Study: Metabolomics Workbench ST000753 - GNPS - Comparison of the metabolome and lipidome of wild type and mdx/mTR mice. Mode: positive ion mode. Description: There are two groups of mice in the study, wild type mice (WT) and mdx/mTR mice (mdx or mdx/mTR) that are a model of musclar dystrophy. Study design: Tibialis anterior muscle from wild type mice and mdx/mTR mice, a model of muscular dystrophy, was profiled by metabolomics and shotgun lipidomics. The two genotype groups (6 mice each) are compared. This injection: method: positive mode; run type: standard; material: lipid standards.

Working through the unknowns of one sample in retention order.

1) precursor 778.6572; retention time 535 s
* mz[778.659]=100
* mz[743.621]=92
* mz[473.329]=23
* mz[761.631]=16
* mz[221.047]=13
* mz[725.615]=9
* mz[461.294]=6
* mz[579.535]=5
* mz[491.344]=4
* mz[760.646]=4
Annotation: Neutral losses: NH3 to 761.631, H2O + NH3 to 743.621.

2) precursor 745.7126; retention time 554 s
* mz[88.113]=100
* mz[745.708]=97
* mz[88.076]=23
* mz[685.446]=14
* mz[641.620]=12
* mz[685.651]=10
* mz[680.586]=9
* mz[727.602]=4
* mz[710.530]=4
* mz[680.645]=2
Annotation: Low-mass fragments fit 88.113 C5H14N+, 88.076 C4H10NO+.

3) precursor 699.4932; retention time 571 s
* mz[699.488]=100 [C37H73NaO8P+ precursor]
* mz[601.515]=20 [C37H70NaO4+]
* mz[579.533]=15 [C35H72NaO4+]
* mz[429.238]=1
* mz[697.279]=1
Annotation: Ion C37H73NaO8P+, likely [M+Na]+ of C37H73O8P; structure open. Likely class: Glycerophospholipids. Confidence 0.80.

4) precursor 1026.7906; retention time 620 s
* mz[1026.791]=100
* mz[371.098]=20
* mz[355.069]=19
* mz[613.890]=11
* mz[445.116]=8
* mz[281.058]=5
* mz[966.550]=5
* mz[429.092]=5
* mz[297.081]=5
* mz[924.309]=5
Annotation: Reads as siloxane background ion. This scan alone may not settle the call. Confidence 0.93.

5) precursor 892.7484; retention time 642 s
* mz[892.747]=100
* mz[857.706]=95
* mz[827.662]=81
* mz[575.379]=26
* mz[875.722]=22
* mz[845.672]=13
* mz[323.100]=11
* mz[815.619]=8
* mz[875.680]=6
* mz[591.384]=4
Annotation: Neutral losses: NH3 to 875.722, H2O + NH3 to 857.706.

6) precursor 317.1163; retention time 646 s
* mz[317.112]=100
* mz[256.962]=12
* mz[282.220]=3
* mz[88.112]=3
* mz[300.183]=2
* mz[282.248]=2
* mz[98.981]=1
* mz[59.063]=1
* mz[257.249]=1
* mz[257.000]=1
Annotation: Ion formula probably C16H22KO4+. Another ion of the same compound would help confirm this.

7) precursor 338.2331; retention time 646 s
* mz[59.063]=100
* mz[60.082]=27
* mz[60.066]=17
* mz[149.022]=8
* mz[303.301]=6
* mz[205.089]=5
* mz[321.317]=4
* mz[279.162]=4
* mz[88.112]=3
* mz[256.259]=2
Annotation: Ion formula probably C19H32NO4+. The call may need more than this one scan.

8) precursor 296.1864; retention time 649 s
* mz[149.023]=100 [C8H5O3+]
* mz[279.159]=23 [C16H23O4+]
* mz[205.086]=20
* mz[121.028]=3
Annotation: [M+NH4]+ of C16H22O4; probably Dibutyl phthalate, CCCCOC(=O)c1ccccc1C(=O)OCCCC or a near isomer. Likely class: Benzene and substituted derivatives. Confidence 0.90.
Structure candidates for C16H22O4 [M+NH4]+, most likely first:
Dibutyl phthalate, CCCCOC(=O)c1ccccc1C(=O)OCCCC 0.45
Diisobutyl phthalate, CC(C)COC(=O)c1ccccc1C(=O)OCC(C)C 0.03
not listed 0.52

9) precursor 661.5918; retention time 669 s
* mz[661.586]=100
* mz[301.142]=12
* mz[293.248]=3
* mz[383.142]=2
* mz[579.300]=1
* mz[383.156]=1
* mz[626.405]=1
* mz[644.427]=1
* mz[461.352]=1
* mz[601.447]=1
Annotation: Ion formula probably C44H78NaO2+. Another ion of the same compound would help confirm this.

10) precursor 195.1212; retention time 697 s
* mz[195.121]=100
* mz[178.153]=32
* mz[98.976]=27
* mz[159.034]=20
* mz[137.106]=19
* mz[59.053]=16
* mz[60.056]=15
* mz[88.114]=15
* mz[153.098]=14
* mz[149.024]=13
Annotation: Unassigned.

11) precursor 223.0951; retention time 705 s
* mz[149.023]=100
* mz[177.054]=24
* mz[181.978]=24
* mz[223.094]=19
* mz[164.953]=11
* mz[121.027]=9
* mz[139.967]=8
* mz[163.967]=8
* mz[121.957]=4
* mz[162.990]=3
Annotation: Neutral losses: C2H6O to 177.054. Formula candidates: C12H15O4+ (score 0.32, explains 36%). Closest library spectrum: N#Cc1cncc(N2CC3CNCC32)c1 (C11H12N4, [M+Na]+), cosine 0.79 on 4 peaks; too weak to name it.

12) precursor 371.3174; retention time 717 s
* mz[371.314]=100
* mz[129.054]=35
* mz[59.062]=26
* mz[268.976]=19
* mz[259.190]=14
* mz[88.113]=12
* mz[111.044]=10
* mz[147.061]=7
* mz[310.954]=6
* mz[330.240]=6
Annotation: Low-mass fragments fit 88.113 C5H14N+.

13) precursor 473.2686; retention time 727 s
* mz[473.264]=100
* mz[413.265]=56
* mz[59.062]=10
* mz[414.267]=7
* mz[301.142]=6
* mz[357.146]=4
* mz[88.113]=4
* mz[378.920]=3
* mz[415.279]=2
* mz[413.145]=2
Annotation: Low-mass fragments fit 88.113 C5H14N+. Formula candidates: C23H41N2O6S+ (score 0.09, explains 74%).

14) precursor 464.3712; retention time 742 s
* mz[464.372]=100 [C28H50NO4+ precursor]
* mz[74.098]=61 [C4H12N+]
* mz[447.116]=4
* mz[88.112]=4 [C5H14N+]
* mz[343.017]=2
* mz[301.140]=2
* mz[447.401]=2
* mz[149.021]=1
* mz[391.280]=1
Annotation: Ion formula probably C28H50NO4+. Confidence 0.76.
